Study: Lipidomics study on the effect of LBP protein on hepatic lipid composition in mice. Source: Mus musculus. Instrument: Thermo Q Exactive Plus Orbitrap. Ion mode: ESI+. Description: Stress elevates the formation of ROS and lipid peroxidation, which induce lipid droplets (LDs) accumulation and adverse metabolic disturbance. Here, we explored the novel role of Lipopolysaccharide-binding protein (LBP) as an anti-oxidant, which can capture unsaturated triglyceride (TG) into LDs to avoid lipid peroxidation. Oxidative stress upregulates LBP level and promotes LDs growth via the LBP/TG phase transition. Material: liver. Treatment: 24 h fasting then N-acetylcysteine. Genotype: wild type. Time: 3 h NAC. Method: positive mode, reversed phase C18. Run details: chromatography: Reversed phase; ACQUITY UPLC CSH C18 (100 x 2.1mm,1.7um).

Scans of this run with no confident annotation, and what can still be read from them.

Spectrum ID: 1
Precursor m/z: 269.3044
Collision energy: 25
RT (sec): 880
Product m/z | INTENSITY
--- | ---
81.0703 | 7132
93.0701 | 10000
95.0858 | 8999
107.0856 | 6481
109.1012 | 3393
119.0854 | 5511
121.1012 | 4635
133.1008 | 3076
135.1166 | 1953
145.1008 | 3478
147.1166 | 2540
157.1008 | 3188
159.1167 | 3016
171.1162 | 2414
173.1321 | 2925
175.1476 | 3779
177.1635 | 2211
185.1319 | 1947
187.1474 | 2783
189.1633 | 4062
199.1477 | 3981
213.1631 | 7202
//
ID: No confident formula. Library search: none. The spectrum may be mixed.

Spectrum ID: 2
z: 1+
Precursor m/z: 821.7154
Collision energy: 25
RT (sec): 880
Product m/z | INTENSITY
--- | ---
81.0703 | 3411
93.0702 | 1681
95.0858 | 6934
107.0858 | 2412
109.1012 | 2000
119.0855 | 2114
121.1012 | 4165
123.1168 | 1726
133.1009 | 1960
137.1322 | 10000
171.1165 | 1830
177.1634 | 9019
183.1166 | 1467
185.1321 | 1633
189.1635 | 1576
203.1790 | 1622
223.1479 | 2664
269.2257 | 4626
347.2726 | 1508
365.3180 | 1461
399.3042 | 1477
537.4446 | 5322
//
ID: Fragments with one fitting formula: 171.1165 C13H15+, 137.1322 C10H17+, 133.1009 C10H13+, 123.1168 C9H15+, 121.1012 C9H13+, 119.0855 C9H11+, 109.1012 C8H13+, 107.0858 C8H11+, 95.0858 C7H11+, 93.0702 C7H9+, 81.0703 C6H9+. No confident formula. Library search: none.

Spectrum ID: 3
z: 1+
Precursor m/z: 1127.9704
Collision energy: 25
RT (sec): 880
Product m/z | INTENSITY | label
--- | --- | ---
81.0703 | 779 | C6H9+
93.0702 | 722 | C7H9+
95.0859 | 1393 | C7H11+
107.0858 | 544 | C8H11+
109.1013 | 253 | 
119.0855 | 774 | C9H11+
121.1012 | 226 | 
133.1010 | 220 | 
145.1010 | 487 | C11H13+
147.1165 | 227 | 
157.1009 | 259 | 
159.1161 | 323 | 
173.1322 | 375 | 
175.1479 | 420 | C13H19+
177.1626 | 263 | 
187.1476 | 253 | 
189.1631 | 554 | 
199.1477 | 301 | 
201.1636 | 244 | 
213.1633 | 766 | C16H21+
269.2257 | 10000 | 
307.2607 | 496 | C18H36NaO2+
//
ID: Tentatively VAE 18:0, CCCCCCCCCCCCCCCCCC(=O)OCC=C(C)C=CC=C(C)C=CC1=C(C)CCCC1(C)C or a related isomer (C38H64O2, [2M+Na]+). This ion alone may not settle the call.

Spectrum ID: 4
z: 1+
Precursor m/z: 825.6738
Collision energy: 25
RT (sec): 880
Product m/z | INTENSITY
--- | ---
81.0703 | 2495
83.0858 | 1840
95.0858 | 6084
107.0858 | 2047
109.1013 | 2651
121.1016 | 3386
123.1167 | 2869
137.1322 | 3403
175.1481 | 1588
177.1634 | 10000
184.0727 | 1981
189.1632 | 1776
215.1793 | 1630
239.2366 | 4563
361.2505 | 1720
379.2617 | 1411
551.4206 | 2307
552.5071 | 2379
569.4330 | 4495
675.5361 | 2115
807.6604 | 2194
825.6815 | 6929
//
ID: Best ion formula, uncertain: C52H90NO6+. The selected precursor is its M+1 isotope peak.

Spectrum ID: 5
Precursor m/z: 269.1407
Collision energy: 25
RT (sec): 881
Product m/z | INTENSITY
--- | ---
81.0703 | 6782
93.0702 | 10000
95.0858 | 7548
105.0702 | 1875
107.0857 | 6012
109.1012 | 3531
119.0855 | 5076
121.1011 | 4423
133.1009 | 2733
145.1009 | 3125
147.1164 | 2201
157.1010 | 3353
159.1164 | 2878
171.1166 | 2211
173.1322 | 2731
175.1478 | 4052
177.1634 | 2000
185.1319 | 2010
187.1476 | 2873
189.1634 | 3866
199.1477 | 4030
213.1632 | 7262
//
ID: Fragments with one fitting formula: 173.1322 C13H17+, 159.1164 C12H15+, 147.1164 C11H15+, 145.1009 C11H13+, 133.1009 C10H13+, 121.1011 C9H13+, 119.0855 C9H11+, 109.1012 C8H13+, 107.0857 C8H11+, 105.0702 C8H9+, 95.0858 C7H11+, 93.0702 C7H9+, 81.0703 C6H9+. No confident formula. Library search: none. The spectrum may be mixed.

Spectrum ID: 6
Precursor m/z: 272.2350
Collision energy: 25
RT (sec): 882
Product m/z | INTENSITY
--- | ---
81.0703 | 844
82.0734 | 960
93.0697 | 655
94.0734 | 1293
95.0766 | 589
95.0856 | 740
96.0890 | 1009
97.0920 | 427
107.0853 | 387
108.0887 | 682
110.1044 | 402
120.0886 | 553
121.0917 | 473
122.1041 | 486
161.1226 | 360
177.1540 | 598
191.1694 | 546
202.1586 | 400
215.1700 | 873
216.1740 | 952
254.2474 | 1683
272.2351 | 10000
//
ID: Mass differences fit C4H8 to 216.1740. Fragments with one fitting formula: 107.0853 C8H11+, 95.0856 C7H11+, 93.0697 C7H9+, 81.0703 C6H9+. No confident formula. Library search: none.

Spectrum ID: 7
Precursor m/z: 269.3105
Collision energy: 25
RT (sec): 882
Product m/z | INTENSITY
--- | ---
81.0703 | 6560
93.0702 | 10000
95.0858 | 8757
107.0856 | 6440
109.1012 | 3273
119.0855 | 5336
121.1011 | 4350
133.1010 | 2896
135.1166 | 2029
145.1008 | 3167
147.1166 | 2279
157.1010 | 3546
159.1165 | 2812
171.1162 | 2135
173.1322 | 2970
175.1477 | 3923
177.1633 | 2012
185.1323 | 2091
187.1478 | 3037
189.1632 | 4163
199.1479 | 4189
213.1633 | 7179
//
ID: No confident formula. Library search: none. The spectrum may be mixed.

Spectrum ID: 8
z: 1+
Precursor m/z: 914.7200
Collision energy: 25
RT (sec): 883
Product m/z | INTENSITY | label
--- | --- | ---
79.0546 | 3000 | C6H7+
81.0703 | 6636 | C6H9+
91.0546 | 4785 | C7H7+
93.0701 | 3718 | C7H9+
95.0858 | 5269 | C7H11+
105.0699 | 2891 | C8H9+
107.0857 | 2900 | C8H11+
109.1012 | 4182 | C8H13+
117.0700 | 2913 | C9H9+
119.0854 | 3826 | C9H11+
121.1010 | 4214 | C9H13+
131.0854 | 3784 | C10H11+
133.1009 | 3704 | C10H13+
145.1011 | 3413 | C11H13+
201.1627 | 2864 | 
285.2445 | 3472 | C20H31N+•
569.4546 | 10000 | 
593.4557 | 3008 | C39H61O4+
595.4711 | 6582 | C39H63O4+
601.5185 | 4526 | C39H69O4+
615.4953 | 5513 | 
617.5187 | 3489 | C42H67NO2+•
//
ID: Composition C59H96NO6+; not identified further. Likely class: Glycerolipids.

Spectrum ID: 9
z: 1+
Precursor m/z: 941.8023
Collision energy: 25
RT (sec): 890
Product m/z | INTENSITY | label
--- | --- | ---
86.0968 | 446 | C5H12N+
124.9997 | 259 | 
184.0730 | 10000 | C5H15NO4P+
184.1119 | 102 | 
685.5654 | 170 | 
//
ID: Best ion formula, uncertain: C55H110N2O7P+.

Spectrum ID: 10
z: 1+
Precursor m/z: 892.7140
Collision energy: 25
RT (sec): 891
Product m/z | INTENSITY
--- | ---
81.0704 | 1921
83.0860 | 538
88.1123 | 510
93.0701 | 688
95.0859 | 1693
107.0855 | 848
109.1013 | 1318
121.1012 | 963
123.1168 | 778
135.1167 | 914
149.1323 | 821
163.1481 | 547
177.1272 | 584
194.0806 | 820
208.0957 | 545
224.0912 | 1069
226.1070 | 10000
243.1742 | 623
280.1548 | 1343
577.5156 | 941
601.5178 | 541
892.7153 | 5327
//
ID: Fragments with one fitting formula: 163.1481 C12H19+, 149.1323 C11H17+, 135.1167 C10H15+, 123.1168 C9H15+, 121.1012 C9H13+, 109.1013 C8H13+, 107.0855 C8H11+, 95.0859 C7H11+, 93.0701 C7H9+, 88.1123 C5H14N+, 83.0860 C6H11+, 81.0704 C6H9+. No confident formula. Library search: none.

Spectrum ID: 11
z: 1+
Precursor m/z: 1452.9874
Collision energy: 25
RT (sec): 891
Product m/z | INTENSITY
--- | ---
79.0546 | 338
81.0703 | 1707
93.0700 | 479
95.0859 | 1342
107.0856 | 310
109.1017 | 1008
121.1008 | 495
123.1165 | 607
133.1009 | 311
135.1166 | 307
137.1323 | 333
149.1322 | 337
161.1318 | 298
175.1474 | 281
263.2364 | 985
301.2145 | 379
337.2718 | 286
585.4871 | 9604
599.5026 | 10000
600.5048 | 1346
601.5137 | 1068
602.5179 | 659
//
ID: Fragments with one fitting formula: 123.1165 C9H15+, 109.1017 C8H13+, 95.0859 C7H11+, 81.0703 C6H9+. No confident formula. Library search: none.

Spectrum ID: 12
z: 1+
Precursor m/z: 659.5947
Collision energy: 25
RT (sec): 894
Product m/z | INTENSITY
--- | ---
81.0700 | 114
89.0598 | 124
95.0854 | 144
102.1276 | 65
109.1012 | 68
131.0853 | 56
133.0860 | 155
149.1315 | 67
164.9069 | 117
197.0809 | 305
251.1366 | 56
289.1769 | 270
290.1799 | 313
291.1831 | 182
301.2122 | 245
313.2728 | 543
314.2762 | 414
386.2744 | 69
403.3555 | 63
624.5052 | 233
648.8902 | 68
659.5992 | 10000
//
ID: Fragments with one fitting formula: 131.0853 C10H11+, 109.1012 C8H13+, 102.1276 C6H16N+, 95.0854 C7H11+, 89.0598 C4H9O2+, 81.0700 C6H9+. Commonly read as 89.0598 (polyethylene glycol unit), though other structures fit. No confident formula. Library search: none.

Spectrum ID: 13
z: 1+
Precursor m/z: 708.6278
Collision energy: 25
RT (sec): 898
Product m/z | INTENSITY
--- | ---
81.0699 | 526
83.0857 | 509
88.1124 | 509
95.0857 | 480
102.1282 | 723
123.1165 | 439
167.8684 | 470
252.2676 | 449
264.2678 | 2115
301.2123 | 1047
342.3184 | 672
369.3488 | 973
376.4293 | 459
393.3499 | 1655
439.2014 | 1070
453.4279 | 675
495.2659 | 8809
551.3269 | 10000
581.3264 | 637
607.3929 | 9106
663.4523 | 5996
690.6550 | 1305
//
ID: Fragments with one fitting formula: 102.1282 C6H16N+, 88.1124 C5H14N+, 83.0857 C6H11+, 81.0699 C6H9+. No confident formula. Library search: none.

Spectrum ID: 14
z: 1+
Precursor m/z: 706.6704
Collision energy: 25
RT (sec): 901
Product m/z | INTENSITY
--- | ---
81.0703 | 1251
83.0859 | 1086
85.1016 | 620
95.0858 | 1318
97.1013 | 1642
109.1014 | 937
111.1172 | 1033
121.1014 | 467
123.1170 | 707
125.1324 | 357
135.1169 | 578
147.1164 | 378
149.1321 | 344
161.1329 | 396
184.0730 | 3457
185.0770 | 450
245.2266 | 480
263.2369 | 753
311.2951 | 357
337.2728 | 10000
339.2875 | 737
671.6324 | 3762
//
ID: Fragments with one fitting formula: 135.1169 C10H15+, 123.1170 C9H15+, 111.1172 C8H15+, 109.1014 C8H13+, 97.1013 C7H13+, 95.0858 C7H11+, 85.1016 C6H13+, 83.0859 C6H11+, 81.0703 C6H9+. No confident formula. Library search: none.

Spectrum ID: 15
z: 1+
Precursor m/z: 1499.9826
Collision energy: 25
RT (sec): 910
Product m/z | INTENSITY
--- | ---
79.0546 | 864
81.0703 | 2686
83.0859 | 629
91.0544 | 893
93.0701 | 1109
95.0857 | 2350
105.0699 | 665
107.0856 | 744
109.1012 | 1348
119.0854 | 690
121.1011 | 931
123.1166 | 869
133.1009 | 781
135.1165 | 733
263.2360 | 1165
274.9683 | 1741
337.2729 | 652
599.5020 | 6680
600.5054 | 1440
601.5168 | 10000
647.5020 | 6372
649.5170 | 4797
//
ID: Composition C85H143O17P2+; not identified further. The selected precursor is its M+2 isotope peak.

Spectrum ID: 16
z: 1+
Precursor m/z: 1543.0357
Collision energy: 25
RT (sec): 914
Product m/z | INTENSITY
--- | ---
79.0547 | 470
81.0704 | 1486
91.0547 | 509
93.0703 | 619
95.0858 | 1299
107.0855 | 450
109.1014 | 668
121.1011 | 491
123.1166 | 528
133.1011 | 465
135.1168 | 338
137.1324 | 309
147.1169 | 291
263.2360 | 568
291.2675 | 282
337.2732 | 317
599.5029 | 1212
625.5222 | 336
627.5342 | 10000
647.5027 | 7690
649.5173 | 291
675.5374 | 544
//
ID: Best ion formula, uncertain: C87H150NO17P2+. Much of the strong signal is not assigned to this ion.

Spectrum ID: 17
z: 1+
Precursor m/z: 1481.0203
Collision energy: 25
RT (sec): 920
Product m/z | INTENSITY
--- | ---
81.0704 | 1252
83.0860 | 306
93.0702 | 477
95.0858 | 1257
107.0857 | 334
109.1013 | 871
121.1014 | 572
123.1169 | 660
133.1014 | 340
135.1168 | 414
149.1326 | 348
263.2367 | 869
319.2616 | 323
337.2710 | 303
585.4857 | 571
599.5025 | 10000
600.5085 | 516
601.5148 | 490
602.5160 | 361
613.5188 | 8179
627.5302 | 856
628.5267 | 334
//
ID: Fragments with one fitting formula: 123.1169 C9H15+, 121.1014 C9H13+, 109.1013 C8H13+, 95.0858 C7H11+, 81.0704 C6H9+. No confident formula. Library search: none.

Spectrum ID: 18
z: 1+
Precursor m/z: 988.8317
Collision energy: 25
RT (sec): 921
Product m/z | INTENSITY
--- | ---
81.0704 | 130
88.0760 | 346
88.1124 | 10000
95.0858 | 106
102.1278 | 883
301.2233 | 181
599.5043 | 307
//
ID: Fragments with one fitting formula: 102.1278 C6H16N+, 88.1124 C5H14N+. No confident formula. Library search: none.

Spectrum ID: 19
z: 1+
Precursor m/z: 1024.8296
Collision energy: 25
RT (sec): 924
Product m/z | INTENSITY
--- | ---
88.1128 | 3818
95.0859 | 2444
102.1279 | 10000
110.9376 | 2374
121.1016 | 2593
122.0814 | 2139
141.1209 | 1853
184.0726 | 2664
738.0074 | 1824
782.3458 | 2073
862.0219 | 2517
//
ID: Fragments with one fitting formula: 122.0814 C4H12NO3+, 121.1016 C9H13+, 102.1279 C6H16N+, 95.0859 C7H11+, 88.1128 C5H14N+. No confident formula. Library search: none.

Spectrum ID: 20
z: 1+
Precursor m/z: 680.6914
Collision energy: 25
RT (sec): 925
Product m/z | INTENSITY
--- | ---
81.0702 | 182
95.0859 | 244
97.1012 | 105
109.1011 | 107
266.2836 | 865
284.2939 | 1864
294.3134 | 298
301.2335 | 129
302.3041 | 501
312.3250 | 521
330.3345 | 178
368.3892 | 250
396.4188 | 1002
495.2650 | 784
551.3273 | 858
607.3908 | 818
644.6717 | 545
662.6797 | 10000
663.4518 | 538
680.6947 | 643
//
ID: Formula candidates: C44H90NO3+, score 0.85. If right, neutral C44H89NO3, [M+H]+. If C44H90NO3+: main product ions: 662.6797 C44H88NO2+, 644.6717 C44H86NO+, 266.2836 C18H36N+. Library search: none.

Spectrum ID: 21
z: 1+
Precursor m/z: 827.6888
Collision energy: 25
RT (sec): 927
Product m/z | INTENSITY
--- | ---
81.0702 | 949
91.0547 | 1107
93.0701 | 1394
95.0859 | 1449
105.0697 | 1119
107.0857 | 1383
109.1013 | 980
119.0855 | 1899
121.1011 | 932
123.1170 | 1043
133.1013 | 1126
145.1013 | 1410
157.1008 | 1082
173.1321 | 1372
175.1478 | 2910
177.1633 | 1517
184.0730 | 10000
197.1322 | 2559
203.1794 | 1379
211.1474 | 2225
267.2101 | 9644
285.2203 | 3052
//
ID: Fragments with one fitting formula: 173.1321 C13H17+, 157.1008 C12H13+, 145.1013 C11H13+, 133.1013 C10H13+, 123.1170 C9H15+, 121.1011 C9H13+, 119.0855 C9H11+, 109.1013 C8H13+, 107.0857 C8H11+, 105.0697 C8H9+, 95.0859 C7H11+, 93.0701 C7H9+, 91.0547 C7H7+, 81.0702 C6H9+. No confident formula. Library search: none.

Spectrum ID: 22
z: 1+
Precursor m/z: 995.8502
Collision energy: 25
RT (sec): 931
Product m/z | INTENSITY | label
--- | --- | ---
79.0547 | 238 | 
81.0703 | 429 | C6H9+
86.0969 | 404 | C5H12N+
91.0546 | 324 | 
93.0701 | 337 | 
95.0858 | 393 | 
105.0699 | 263 | 
107.0859 | 192 | 
109.1012 | 197 | 
117.0701 | 179 | 
119.0855 | 333 | 
121.1012 | 206 | 
124.9998 | 238 | 
131.0853 | 223 | 
133.1011 | 229 | 
184.0730 | 10000 | C5H15NO4P+
647.5034 | 360 | 
648.5060 | 676 | 
649.5192 | 426 | 
650.5217 | 815 | 
698.5256 | 190 | 
713.5921 | 194 | 
//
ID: Best ion formula, uncertain: C59H116N2O7P+.
